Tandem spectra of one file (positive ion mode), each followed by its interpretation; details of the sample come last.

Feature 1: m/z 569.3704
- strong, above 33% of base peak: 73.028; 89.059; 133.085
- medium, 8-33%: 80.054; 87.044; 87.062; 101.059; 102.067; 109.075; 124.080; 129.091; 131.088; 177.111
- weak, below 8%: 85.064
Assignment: Fragments with one fitting formula: 129.091 C7H13O2+, 101.059 C5H9O2+, 89.059 C4H9O2+, 87.044 C4H7O2+, 85.064 C5H9O+, 73.028 C3H5O2+. Commonly read as 89.059 (polyethylene glycol unit), though other structures fit. Retention time: 4.1 min.

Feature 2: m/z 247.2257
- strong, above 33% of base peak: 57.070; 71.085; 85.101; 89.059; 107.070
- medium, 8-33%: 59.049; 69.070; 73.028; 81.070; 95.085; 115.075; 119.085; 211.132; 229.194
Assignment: Tentatively 2-(2-decoxyethoxy)ethanol, CCCCCCCCCCOCCOCCO or a related isomer (C14H30O3, [M+H]+). Likely class: Organooxygen compounds. Retention time: 4.1 min.
Peak formulas, by exact mass: 57.070 C4H9+ | 59.049 C3H7O+ | 69.070 C5H9+ | 71.085 C5H11+ | 73.028 C3H5O2+ | 81.070 C6H9+ | 85.101 C6H13+ | 95.085 C7H11+ | 107.070 C4H11O3+ | 115.075 C6H11O2+
Chance of each structure for C14H30O3 [M+H]+: 2-(2-decoxyethoxy)ethanol, CCCCCCCCCCOCCOCCO 38% | other 62%

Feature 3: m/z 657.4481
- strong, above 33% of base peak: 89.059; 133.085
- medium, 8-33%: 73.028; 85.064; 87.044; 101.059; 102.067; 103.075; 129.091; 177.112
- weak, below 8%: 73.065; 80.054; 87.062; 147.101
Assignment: Fragments with one fitting formula: 147.101 C7H15O3+, 129.091 C7H13O2+, 103.075 C5H11O2+, 101.059 C5H9O2+, 89.059 C4H9O2+, 87.044 C4H7O2+, 85.064 C5H9O+, 73.065 C4H9O+, 73.028 C3H5O2+. Commonly read as 89.059 (polyethylene glycol unit), though other structures fit. Retention time: 4.1 min.

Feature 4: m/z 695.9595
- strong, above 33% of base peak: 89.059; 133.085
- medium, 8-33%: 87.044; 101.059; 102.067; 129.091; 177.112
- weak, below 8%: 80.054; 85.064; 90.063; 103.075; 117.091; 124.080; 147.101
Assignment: Fragments with one fitting formula: 147.101 C7H15O3+, 129.091 C7H13O2+, 117.091 C6H13O2+, 103.075 C5H11O2+, 101.059 C5H9O2+, 89.059 C4H9O2+, 87.044 C4H7O2+, 85.064 C5H9O+. Commonly read as 89.059 (polyethylene glycol unit), though other structures fit. Retention time: 4.1 min.

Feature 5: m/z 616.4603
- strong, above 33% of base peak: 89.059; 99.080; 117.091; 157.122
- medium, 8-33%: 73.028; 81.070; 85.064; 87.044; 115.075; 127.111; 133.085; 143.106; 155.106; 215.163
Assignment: Ion C30H66NO11+, likely [M+NH4]+ of C30H62O11; structure open. Retention time: 4.2 min.
Peak formulas, by exact mass: 73.028 C3H5O2+ | 81.070 C6H9+ | 85.064 C5H9O+ | 87.044 C4H7O2+ | 89.059 C4H9O2+ | 99.080 C6H11O+ | 115.075 C6H11O2+ | 117.091 C6H13O2+ | 127.111 C8H15O+ | 143.106 C8H15O2+ | 155.106 C9H15O2+ | 157.122 C9H17O2+ | 215.163 C12H23O3+

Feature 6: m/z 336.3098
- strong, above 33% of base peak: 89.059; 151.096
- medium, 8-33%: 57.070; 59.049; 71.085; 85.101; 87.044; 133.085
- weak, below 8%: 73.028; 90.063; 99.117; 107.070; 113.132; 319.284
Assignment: Tentatively Triethylene Glycol Monododecyl Ether, CCCCCCCCCCCCOCCOCCOCCO or a related isomer (C18H38O4, [M+NH4]+). Retention time: 4.2 min.
Peak formulas, by exact mass: 57.070 C4H9+ | 59.049 C3H7O+ | 71.085 C5H11+ | 85.101 C6H13+ | 87.044 C4H7O2+ | 107.070 C4H11O3+ | 151.096 C6H15O4+ | 319.284 C18H39O4+
Chance of each structure for C18H38O4 [M+NH4]+: Triethylene Glycol Monododecyl Ether, CCCCCCCCCCCCOCCOCCOCCO 50% | other 50%

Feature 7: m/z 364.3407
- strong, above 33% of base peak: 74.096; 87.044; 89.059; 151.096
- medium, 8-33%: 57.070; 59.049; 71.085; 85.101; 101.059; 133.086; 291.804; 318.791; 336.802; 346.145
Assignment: Tentative composition C20H46NO4+. Retention time: 4.2 min.
Peak formulas, by exact mass: 57.070 C4H9+ | 59.049 C3H7O+ | 71.085 C5H11+ | 85.101 C6H13+ | 87.044 C4H7O2+ | 101.059 C5H9O2+ | 151.096 C6H15O4+

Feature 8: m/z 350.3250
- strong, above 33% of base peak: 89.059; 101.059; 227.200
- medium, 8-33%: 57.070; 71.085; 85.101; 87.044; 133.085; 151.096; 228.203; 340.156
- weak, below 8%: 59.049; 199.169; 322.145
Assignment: Ion C19H44NO4+, likely [M+NH4]+ of C19H40O4; structure open. Retention time: 4.2 min.
Peak formulas, by exact mass: 57.070 C4H9+ | 59.049 C3H7O+ | 71.085 C5H11+ | 85.101 C6H13+ | 87.044 C4H7O2+ | 101.059 C5H9O2+ | 151.096 C6H15O4+
Chance of each structure for C19H40O4 [M+NH4]+: 2-[2-(2-tridecoxyethoxy)ethoxy]ethanol, CCCCCCCCCCCCCOCCOCCOCCO 45% | 2-[2-[2-(11-methyldodecoxy)ethoxy]ethoxy]ethanol, CC(C)CCCCCCCCCCOCCOCCOCCO 5% | other 50%

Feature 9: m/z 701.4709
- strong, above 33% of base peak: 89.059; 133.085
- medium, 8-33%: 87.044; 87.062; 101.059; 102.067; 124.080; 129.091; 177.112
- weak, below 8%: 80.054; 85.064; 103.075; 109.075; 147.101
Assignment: Tentative composition C38H66N2NaO8+. Another ion of the same compound would help confirm this. Retention time: 4.2 min.
Peak formulas, by exact mass: 85.064 C5H9O+ | 87.044 C4H7O2+ | 101.059 C5H9O2+ | 103.075 C5H11O2+ | 109.075 C6H9N2+ | 129.091 C7H13O2+ | 147.101 C7H15O3+

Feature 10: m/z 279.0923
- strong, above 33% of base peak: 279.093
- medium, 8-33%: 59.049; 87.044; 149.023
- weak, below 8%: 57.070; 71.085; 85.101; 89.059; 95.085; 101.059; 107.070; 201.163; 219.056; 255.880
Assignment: Ion C18H16OP+, likely [M+H]+ of C18H15OP; structure open. Retention time: 4.2 min.

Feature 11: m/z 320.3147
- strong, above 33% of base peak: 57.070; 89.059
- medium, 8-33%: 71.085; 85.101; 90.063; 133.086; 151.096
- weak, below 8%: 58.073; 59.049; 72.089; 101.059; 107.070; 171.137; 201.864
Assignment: Tentative composition C18H42NO3+. Retention time: 4.2 min.
Peak formulas, by exact mass: 57.070 C4H9+ | 59.049 C3H7O+ | 71.085 C5H11+ | 85.101 C6H13+ | 107.070 C4H11O3+ | 171.137 C10H19O2+
Chance of each structure for C18H38O3 [M+NH4]+: 2-(2-tetradecoxyethoxy)ethanol, CCCCCCCCCCCCCCOCCOCCO 23% | other 77%

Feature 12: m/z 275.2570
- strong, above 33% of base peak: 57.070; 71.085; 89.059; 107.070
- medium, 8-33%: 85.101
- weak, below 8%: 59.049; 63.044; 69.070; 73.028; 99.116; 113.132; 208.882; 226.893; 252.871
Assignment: Likely 2-(2-dodecoxyethoxy)ethanol, CCCCCCCCCCCCOCCOCCO or a close isomer (C16H34O3, [M+H]+). Likely class: Organooxygen compounds. Retention time: 4.3 min.
Peak formulas, by exact mass: 57.070 C4H9+ | 59.049 C3H7O+ | 71.085 C5H11+ | 85.101 C6H13+ | 99.116 C7H15+ | 107.070 C4H11O3+
Chance of each structure for C16H34O3 [M+H]+: 2-(2-dodecoxyethoxy)ethanol, CCCCCCCCCCCCOCCOCCO 77% | other 23%

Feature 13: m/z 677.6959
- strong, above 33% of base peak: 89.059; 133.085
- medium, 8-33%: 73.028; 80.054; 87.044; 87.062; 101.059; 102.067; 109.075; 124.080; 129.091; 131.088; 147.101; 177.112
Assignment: Fragments with one fitting formula: 147.101 C7H15O3+, 129.091 C7H13O2+, 101.059 C5H9O2+, 89.059 C4H9O2+, 87.044 C4H7O2+, 73.028 C3H5O2+. Commonly read as 89.059 (polyethylene glycol unit), though other structures fit. Retention time: 4.3 min.

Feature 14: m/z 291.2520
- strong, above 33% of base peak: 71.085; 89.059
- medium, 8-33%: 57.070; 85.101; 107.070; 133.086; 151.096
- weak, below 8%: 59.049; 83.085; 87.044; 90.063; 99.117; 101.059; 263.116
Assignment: Tentatively 2-[2-(2-decoxyethoxy)ethoxy]ethanol, CCCCCCCCCCOCCOCCOCCO or a related isomer (C16H34O4, [M+H]+). Likely class: Organooxygen compounds. Retention time: 4.3 min.
Peak formulas, by exact mass: 57.070 C4H9+ | 59.049 C3H7O+ | 71.085 C5H11+ | 85.101 C6H13+ | 107.070 C4H11O3+ | 151.096 C6H15O4+
Chance of each structure for C16H34O4 [M+H]+: 2-[2-(2-decoxyethoxy)ethoxy]ethanol, CCCCCCCCCCOCCOCCOCCO 55% | 2-[2-(2-decan-2-yloxyethoxy)ethoxy]ethanol, CCCCCCCCC(C)OCCOCCOCCO 4% | other 41%

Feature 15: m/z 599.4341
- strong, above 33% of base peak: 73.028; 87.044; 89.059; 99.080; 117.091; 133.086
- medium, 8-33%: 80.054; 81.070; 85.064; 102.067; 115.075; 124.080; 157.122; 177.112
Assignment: Tentative composition C30H63O11+. Retention time: 4.3 min.
Peak formulas, by exact mass: 73.028 C3H5O2+ | 81.070 C6H9+ | 85.064 C5H9O+ | 87.044 C4H7O2+ | 89.059 C4H9O2+ | 99.080 C6H11O+ | 115.075 C6H11O2+ | 117.091 C6H13O2+ | 157.122 C9H17O2+ | 177.112 C8H17O4+

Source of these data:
Organism: Archangium primigenium
Mass spectrometer: Orbitrap Fusion
Sample: method: Orbitrap Fusion
Dataset: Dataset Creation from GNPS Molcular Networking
